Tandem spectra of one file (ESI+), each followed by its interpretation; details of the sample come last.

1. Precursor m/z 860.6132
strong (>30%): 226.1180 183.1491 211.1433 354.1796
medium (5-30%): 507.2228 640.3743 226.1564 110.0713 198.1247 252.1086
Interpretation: Small ions: 110.0713 C5H8N3+. Commonly read as 110.0713 (histidine immonium), though other structures fit. Eluted at 5.1 min.

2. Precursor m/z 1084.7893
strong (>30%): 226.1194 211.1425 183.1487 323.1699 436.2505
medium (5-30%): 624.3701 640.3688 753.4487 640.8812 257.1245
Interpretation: Not annotated. Eluted at 5.1 min.

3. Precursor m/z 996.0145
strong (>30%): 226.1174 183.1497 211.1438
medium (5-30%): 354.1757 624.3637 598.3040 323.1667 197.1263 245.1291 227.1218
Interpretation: Unassigned. Eluted at 5.1 min.

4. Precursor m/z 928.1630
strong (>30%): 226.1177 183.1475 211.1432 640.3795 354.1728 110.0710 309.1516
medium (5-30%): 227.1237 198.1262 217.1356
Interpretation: Small ions: 110.0710 C5H8N3+. Commonly read as 110.0710 (histidine immonium), though other structures fit. Eluted at 5.1 min.

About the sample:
Organism or sample type: Homo sapiens
Instrument: maXis
Study design: Untargeted LC-MS/MS metabolomics of human breast milk samples from healthy donors, extracted with methanol-water and run in plates alongside solvent blanks. The deposit is a sample collection without an intervention or group comparison.
Method: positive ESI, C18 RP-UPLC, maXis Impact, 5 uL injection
Material: breast milk
Clinical group: healthy
Extract: methanol-water (4:1)
MassIVE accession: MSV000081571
